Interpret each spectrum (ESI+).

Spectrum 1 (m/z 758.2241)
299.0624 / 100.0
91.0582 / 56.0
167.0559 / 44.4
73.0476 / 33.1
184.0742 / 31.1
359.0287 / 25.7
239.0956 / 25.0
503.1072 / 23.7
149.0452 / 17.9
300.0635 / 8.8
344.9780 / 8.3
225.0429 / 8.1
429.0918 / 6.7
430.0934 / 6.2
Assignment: Likely siloxane background ion. RT = 68 s

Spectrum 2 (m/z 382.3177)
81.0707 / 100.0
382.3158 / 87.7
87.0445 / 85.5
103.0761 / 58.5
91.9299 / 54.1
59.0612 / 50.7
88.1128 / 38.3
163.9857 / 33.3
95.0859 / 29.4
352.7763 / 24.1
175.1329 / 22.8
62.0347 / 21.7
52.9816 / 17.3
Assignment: Small ions: 95.0859 C7H11+, 88.1128 C5H14N+, 87.0445 C4H7O2+, 81.0707 C6H9+, 59.0612 C2H7N2+. Candidate ion formulas, none certain: C20H40N5O2+ (score 0.29, explains 71%). RT = 74 s

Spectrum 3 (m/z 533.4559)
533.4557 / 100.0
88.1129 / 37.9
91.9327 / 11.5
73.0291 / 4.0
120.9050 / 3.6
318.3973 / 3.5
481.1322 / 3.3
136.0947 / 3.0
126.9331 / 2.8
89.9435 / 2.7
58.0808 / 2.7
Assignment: Ion formula C32H62NaO4+; adduct and structure open. Another ion of the same compound would help confirm this. RT = 81 s

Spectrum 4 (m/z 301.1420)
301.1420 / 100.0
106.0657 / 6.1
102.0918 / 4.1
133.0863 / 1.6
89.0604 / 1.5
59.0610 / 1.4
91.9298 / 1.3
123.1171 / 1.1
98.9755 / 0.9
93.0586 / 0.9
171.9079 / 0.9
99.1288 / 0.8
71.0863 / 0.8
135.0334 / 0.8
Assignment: Small ions: 123.1171 C9H15+, 106.0657 C7H8N+, 89.0604 C4H9O2+, 71.0863 C5H11+, 59.0610 C2H7N2+. RT = 85 s

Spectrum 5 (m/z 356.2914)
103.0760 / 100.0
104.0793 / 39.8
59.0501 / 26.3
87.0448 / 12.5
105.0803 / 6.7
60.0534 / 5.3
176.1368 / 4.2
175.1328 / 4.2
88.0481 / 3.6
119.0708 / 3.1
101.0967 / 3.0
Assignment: Likely formula C17H36O6 ([M+NH4]+, ion C17H40NO6+). What was isolated is the M+2 isotope of that ion. RT = 86 s

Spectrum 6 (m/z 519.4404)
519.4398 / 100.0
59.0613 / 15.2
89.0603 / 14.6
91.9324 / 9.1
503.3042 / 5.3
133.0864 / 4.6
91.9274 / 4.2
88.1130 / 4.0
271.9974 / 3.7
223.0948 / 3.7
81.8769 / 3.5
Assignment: Small ions: 89.0603 C4H9O2+, 88.1130 C5H14N+, 59.0613 C2H7N2+. RT = 90 s

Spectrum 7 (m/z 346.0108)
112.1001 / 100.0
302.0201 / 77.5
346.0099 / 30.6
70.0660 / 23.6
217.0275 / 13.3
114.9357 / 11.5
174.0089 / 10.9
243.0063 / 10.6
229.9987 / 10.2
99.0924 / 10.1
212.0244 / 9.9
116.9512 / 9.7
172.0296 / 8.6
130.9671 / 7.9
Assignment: Small ions: 99.0924 C5H11N2+, 70.0660 C4H8N+. RT = 90 s

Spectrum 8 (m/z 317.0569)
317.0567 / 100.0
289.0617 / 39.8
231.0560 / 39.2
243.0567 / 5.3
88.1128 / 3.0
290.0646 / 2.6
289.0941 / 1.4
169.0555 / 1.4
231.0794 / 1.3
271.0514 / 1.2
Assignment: Losses from the precursor: C2H2O3 to 243.0567. Small ions: 88.1128 C5H14N+. Candidate ion formulas, none certain: C13H14N2NaO4S+ (score 0.10, explains 81%). RT = 90 s

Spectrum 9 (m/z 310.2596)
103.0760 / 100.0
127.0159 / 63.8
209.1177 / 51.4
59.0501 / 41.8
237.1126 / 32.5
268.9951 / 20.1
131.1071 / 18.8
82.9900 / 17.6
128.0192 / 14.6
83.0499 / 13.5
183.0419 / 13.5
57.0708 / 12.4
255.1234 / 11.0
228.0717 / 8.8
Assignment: Ion formula C15H36NO5+; adduct and structure open. This scan alone may not settle the call. Much of the strong signal is not assigned to this ion. RT = 91 s

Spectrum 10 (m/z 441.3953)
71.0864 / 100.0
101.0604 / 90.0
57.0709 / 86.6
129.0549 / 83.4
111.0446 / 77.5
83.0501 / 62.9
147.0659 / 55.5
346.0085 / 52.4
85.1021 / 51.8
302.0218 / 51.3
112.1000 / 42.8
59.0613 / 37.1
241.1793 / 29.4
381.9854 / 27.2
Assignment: Small ions: 85.1021 C6H13+, 83.0501 C5H7O+, 71.0864 C5H11+, 59.0613 C2H7N2+, 57.0709 C4H9+. RT = 91 s

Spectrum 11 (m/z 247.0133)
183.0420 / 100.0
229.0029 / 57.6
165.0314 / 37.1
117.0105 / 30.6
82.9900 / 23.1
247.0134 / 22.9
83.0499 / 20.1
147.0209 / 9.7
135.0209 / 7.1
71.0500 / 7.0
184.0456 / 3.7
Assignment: Likely formula C5H12O7P2 ([M+H]+, ion C5H13O7P2+). RT = 92 s.
Peak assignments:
m/z 71.0500 C4H7O+ (loss of CH6O6P2)
m/z 82.9900 H4O3P+ (loss of C5H9O4P)
m/z 83.0499 C5H7O+ (loss of H6O6P2)
m/z 135.0209 C4H8O3P+ (loss of CH5O4P)
m/z 147.0209 C5H8O3P+ (loss of H5O4P)
m/z 165.0314 C5H10O4P+ (loss of H3O3P)
m/z 229.0029 C5H11O6P2+ (loss of H2O)
m/z 247.0134 C5H13O7P2+ (precursor)

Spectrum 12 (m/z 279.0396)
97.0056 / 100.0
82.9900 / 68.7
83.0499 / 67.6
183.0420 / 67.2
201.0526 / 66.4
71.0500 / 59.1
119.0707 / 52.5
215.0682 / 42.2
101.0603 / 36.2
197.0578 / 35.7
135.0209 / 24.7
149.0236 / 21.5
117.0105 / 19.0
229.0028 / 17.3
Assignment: Ion formula probably C8H17KO6P+. Another ion of the same compound would help confirm this. RT = 92 s.
Peak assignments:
m/z 71.0500 C4H7O+
m/z 83.0499 C5H7O+ (loss of C3H10KO5P)
m/z 101.0603 C5H9O2+ (loss of C3H8KO4P)
m/z 119.0707 C5H11O3+ (loss of C3H6KO3P)
m/z 229.0028 C7H11KO4P+ (loss of CH6O2)

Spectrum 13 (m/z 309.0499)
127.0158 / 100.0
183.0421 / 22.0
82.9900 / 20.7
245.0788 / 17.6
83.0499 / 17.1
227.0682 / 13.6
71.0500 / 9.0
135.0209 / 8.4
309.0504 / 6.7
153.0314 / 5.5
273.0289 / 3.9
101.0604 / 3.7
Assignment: Ion formula probably C7H19O9P2+. RT = 92 s.
Peak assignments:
m/z 71.0500 C4H7O+
m/z 82.9900 H4O3P+
m/z 83.0499 C5H7O+
m/z 127.0158 C2H8O4P+ (loss of C5H11O5P)
m/z 135.0209 C4H8O3P+ (loss of C3H11O6P)
m/z 153.0314 C4H10O4P+ (loss of C3H9O5P)
m/z 183.0421 C5H12O5P+ (loss of C2H7O4P)
m/z 227.0682 C7H16O6P+ (loss of H3O3P)
m/z 309.0504 C7H19O9P2+ (precursor)
Candidates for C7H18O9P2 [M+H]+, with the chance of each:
COP(=O)(OC)OCC(CO)(CO)COP(O)O (in silico) 14%
none of these 86%

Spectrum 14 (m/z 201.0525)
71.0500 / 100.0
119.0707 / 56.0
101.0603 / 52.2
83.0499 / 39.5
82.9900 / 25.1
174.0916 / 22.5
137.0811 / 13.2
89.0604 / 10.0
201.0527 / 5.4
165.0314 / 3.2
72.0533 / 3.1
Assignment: Likely OCC(CO)(CO)COP(O)O (C5H13O6P, [M+H]+). RT = 92 s.
Peak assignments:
m/z 71.0500 C4H7O+ (loss of CH7O5P)
m/z 82.9900 H4O3P+ (loss of C5H10O3)
m/z 83.0499 C5H7O+ (loss of H7O5P)
m/z 89.0604 C4H9O2+ (loss of CH5O4P)
m/z 101.0603 C5H9O2+ (loss of H5O4P)
m/z 119.0707 C5H11O3+ (piece *CC(CO)(CO)CO)
m/z 201.0527 C5H14O6P+ (precursor)
Candidates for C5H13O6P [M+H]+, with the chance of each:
OCC(CO)(CO)COP(O)O 72%
none of these 28%

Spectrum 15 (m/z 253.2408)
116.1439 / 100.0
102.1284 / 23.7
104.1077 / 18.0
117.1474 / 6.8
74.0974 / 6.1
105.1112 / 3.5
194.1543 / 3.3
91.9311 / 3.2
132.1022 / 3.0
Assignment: Small ions: 116.1439 C7H18N+, 102.1284 C6H16N+, 74.0974 C4H12N+. RT = 93 s

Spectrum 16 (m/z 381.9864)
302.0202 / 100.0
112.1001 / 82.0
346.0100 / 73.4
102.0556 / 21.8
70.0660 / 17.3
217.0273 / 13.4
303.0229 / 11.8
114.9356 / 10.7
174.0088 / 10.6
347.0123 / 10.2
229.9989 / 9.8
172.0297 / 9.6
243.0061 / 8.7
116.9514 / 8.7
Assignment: Probably not a sample metabolite as such: iron adduct ion, FeC13H12NO9+. RT = 93 s

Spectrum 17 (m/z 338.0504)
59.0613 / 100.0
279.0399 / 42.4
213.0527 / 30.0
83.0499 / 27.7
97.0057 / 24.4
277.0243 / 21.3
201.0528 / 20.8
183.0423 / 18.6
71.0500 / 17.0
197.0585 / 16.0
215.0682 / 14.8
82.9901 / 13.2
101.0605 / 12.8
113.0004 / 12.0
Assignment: Likely metal adduct ion. RT = 93 s

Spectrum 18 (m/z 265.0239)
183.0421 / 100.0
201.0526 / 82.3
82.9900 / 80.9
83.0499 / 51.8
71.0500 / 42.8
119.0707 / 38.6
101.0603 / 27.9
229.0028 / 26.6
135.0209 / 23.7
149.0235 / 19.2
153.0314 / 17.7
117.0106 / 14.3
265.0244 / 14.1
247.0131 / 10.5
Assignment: Likely OCC(CO)(COP(O)O)COP(O)O (C5H14O8P2, [M+H]+). RT = 94 s.
Peak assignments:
m/z 71.0500 C4H7O+ (loss of CH8O7P2)
m/z 82.9900 H4O3P+ (loss of C5H11O5P)
m/z 83.0499 C5H7O+ (loss of H8O7P2)
m/z 101.0603 C5H9O2+ (loss of H6O6P2)
m/z 119.0707 C5H11O3+ (loss of H4O5P2)
m/z 135.0209 C4H8O3P+ (loss of CH7O5P)
m/z 153.0314 C4H10O4P+ (loss of CH5O4P)
m/z 183.0421 C5H12O5P+ (piece *CC(CO)(CO)COP(O)O)
m/z 229.0028 C5H11O6P2+ (loss of 2 H2O)
m/z 247.0131 C5H13O7P2+ (loss of H2O)
m/z 265.0244 C5H15O8P2+ (precursor)
Candidates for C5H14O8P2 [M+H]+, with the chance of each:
OCC(CO)(COP(O)O)COP(O)O 75%
none of these 25%

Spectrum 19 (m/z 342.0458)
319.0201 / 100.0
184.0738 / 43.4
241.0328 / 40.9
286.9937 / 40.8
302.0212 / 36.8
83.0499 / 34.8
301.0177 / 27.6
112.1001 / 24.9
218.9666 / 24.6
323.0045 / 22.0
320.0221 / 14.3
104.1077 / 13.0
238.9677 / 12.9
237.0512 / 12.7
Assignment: Small ions: 104.1077 C5H14NO+. RT = 94 s

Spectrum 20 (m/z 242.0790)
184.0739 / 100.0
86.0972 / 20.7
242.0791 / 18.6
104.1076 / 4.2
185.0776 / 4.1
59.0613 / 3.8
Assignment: Candidate ion formulas, none certain: C7H17NO6P+ (score 0.63, explains 76%); C12H13NNaO3+ (score 0.08, explains 59%). If C7H17NO6P+: fragments: 104.1076 C5H14NO+, 86.0972 C5H12N+. RT = 95 s

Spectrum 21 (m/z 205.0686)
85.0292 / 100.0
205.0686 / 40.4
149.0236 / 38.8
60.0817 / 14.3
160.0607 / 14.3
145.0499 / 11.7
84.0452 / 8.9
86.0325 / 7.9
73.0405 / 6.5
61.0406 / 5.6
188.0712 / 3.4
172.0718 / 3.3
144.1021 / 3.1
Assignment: Likely Mannitol, OCC(O)C(O)C(O)C(O)CO or a close isomer (C6H14O6, [M+Na]+). Class: Organooxygen compounds. This scan alone may not settle the call. RT = 97 s.
Peak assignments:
m/z 85.0292 C4H5O2+ (loss of C2H9NaO4)
m/z 145.0499 C6H9O4+ (loss of H5NaO2)
m/z 205.0686 C6H14NaO6+ (precursor)
Candidates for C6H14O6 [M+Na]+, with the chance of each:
Mannitol, OCC(O)C(O)C(O)C(O)CO 87%
none of these 13%

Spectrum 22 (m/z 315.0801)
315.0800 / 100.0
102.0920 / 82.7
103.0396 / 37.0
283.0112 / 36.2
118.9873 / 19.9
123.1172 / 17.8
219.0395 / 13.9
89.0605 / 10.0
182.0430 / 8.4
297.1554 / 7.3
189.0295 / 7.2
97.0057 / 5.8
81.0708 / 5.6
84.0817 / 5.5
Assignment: Likely EDTA, O=C(O)CN(CCN(CC(=O)O)CC(=O)O)CC(=O)O (C10H16N2O8, [M+Na]+). Class: Carboxylic acids and derivatives. RT = 97 s.
Peak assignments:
m/z 81.0708 C6H9+
m/z 84.0817 C5H10N+
m/z 89.0605 C4H9O2+
m/z 102.0920 C5H12NO+
m/z 103.0396 C4H7O3+
m/z 182.0430 C6H9NNaO4+ (loss of C4H7NO4)
m/z 315.0800 C10H16N2NaO8+ (precursor)
Candidates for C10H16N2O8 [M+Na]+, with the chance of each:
EDTA, O=C(O)CN(CCN(CC(=O)O)CC(=O)O)CC(=O)O 82%
none of these 18%

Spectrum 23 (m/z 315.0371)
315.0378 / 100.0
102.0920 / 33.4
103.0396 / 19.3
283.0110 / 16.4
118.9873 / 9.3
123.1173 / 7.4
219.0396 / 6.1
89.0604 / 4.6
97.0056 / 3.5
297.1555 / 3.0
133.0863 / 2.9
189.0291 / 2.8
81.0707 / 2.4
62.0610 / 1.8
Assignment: Ion formula probably C7H18NaO8P2+. RT = 98 s.
Peak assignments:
m/z 81.0707 C6H9+
m/z 89.0604 C4H9O2+
m/z 103.0396 C4H7O3+
m/z 118.9873 CH5NaO3P+ (loss of C6H13O5P)
m/z 133.0863 C6H13O3+ (loss of CH5NaO5P2)
m/z 189.0291 C5H11NaO4P+ (loss of C2H7O4P)
m/z 219.0396 C6H13NaO5P+ (loss of CH5O3P)
m/z 283.0110 C6H14NaO7P2+ (loss of CH4O)
m/z 315.0378 C7H18NaO8P2+ (precursor)
Candidates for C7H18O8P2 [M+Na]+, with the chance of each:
CP(=O)(O)OCC(CO)(CO)COP(C)(=O)O 30%
none of these 70%

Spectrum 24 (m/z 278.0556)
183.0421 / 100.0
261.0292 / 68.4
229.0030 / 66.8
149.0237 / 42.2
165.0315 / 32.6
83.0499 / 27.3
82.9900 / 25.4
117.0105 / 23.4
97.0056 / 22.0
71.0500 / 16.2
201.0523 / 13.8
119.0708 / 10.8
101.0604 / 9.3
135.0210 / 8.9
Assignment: Ion formula probably C6H18NO7P2+. RT = 98 s.
Peak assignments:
m/z 71.0500 C4H7O+
m/z 82.9900 H4O3P+ (loss of C6H14NO4P)
m/z 83.0499 C5H7O+ (loss of CH11NO6P2)
m/z 97.0056 CH6O3P+ (loss of C5H12NO4P)
m/z 101.0604 C5H9O2+ (loss of CH9NO5P2)
m/z 119.0708 C5H11O3+ (loss of CH7NO4P2)
m/z 135.0210 C4H8O3P+ (loss of C2H10NO4P)
m/z 165.0315 C5H10O4P+ (loss of CH8NO3P)
m/z 229.0030 C5H11O6P2+ (loss of CH7NO)
m/z 261.0292 C6H15O7P2+ (loss of NH3)

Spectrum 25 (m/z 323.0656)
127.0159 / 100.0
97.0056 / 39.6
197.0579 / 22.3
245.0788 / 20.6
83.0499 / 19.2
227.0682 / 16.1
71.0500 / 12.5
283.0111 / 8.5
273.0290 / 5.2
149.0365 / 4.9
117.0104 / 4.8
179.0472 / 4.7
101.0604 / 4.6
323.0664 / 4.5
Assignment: Ion formula probably C8H21O9P2+. RT = 99 s.
Peak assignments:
m/z 71.0500 C4H7O+
m/z 83.0499 C5H7O+
m/z 97.0056 CH6O3P+
m/z 101.0604 C5H9O2+
m/z 127.0159 C2H8O4P+ (loss of C6H13O5P)
m/z 149.0365 C5H10O3P+ (loss of C3H11O6P)
m/z 179.0472 C6H12O4P+ (loss of C2H9O5P)
m/z 197.0579 C6H14O5P+ (loss of C2H7O4P)
m/z 227.0682 C7H16O6P+ (loss of CH5O3P)
m/z 273.0290 C7H15O7P2+ (loss of CH6O2)
m/z 323.0664 C8H21O9P2+ (precursor)

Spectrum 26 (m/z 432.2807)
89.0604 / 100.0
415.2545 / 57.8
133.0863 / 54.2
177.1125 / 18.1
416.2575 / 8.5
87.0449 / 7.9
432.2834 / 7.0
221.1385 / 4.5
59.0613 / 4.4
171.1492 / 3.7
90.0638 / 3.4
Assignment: Likely Nonaethylene glycol, OCCOCCOCCOCCOCCOCCOCCOCCOCCO (C18H38O10, [M+NH4]+). Class: Organooxygen compounds. RT = 99 s.
Peak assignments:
m/z 87.0449 C4H7O2+
m/z 89.0604 C4H9O2+ (piece *CCOCCO)
m/z 133.0863 C6H13O3+ (piece *CCOCCOCCO)
m/z 177.1125 C8H17O4+ (piece *CCOCCOCCOCCO)
m/z 221.1385 C10H21O5+ (piece *CCOCCOCCOCCOCCO)
m/z 415.2545 C18H39O10+ (loss of NH3)
m/z 432.2834 C18H42NO10+ (precursor)
Candidates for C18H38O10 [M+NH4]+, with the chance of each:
Nonaethylene glycol, OCCOCCOCCOCCOCCOCCOCCOCCOCCO 87%
none of these 13%

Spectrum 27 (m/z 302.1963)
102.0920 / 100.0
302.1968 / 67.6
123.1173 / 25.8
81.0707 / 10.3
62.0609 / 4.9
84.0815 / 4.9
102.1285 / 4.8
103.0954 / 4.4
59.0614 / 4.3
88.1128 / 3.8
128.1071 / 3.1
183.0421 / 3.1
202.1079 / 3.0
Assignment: Tentatively CC1(C)CC(OC(=O)CCC(=O)O)CC(C)(C)N1CCO (C15H27NO5, [M+H]+). RT = 99 s.
Peak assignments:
m/z 62.0609 C2H8NO+
m/z 81.0707 C6H9+
m/z 84.0815 C5H10N+
m/z 102.0920 C5H12NO+
m/z 102.1285 C6H16N+
m/z 123.1173 C9H15+ (loss of C6H13NO5)
m/z 302.1968 C15H28NO5+ (precursor)
Candidates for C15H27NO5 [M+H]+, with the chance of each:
CC1(C)CC(OC(=O)CCC(=O)O)CC(C)(C)N1CCO 63%
CC1(C)CC(O)CC(C)(C)N1CCOC(=O)CCC(=O)O 5%
CCON1C(C)(C)CC(OC(=O)CCC(=O)O)CC1(C)C 4%
CC(O)N1C(C)(C)CC(OC(=O)CCC(=O)O)CC1(C)C 3%
none of these 25%

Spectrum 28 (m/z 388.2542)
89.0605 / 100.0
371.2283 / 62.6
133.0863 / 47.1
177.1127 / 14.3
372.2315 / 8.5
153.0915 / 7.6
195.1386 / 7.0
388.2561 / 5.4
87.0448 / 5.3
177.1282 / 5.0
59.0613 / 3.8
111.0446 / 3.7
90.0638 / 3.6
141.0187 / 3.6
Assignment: Likely Octaethylene glycol, OCCOCCOCCOCCOCCOCCOCCOCCO (C16H34O9, [M+NH4]+). Class: Organooxygen compounds. RT = 99 s.
Peak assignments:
m/z 87.0448 C4H7O2+
m/z 89.0605 C4H9O2+ (piece *CCOCCO)
m/z 133.0863 C6H13O3+ (piece *CCOCCOCCO)
m/z 153.0915 C9H13O2+
m/z 177.1127 C8H17O4+ (piece *CCOCCOCCOCCO)
m/z 177.1282 C12H17O+
m/z 195.1386 C12H19O2+ (loss of C4H19NO7)
m/z 371.2283 C16H35O9+ (loss of NH3)
m/z 388.2561 C16H38NO9+ (precursor)
Candidates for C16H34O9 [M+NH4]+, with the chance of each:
Octaethylene glycol, OCCOCCOCCOCCOCCOCCOCCOCCO 90%
none of these 10%

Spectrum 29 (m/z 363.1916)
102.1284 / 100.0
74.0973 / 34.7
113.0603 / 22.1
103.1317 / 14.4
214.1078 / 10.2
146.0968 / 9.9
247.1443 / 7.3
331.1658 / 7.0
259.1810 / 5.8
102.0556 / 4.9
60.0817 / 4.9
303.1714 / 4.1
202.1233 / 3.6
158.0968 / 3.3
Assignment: Likely Remifentanil Acid, CCC(=O)N(c1ccccc1)C1(C(=O)OC)CCN(CCC(=O)O)CC1 (C19H26N2O5, [M+H]+). Class: Piperidines. RT = 99 s.
Peak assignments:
m/z 60.0817 C3H10N+
m/z 74.0973 C4H12N+
m/z 102.0556 C4H8NO2+
m/z 102.1284 C6H16N+
m/z 113.0603 C6H9O2+
m/z 146.0968 C10H12N+
m/z 214.1078 C10H16NO4+ (piece *C1(C(=O)OC)CCN(CCC(=O)O)CC1)
m/z 247.1443 C14H19N2O2+ (loss of C5H8O3)
m/z 259.1810 C16H23N2O+ (loss of C3H4O4)
m/z 303.1714 C17H23N2O3+ (loss of C2H4O2)
m/z 331.1658 C18H23N2O4+ (loss of CH4O)
Candidates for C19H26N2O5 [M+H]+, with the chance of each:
Remifentanil Acid, CCC(=O)N(c1ccccc1)C1(C(=O)OC)CCN(CCC(=O)O)CC1 82%
none of these 18%

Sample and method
Organism or sample type: Homo sapiens
Mass spectrometer: Q-Exactive
Preparation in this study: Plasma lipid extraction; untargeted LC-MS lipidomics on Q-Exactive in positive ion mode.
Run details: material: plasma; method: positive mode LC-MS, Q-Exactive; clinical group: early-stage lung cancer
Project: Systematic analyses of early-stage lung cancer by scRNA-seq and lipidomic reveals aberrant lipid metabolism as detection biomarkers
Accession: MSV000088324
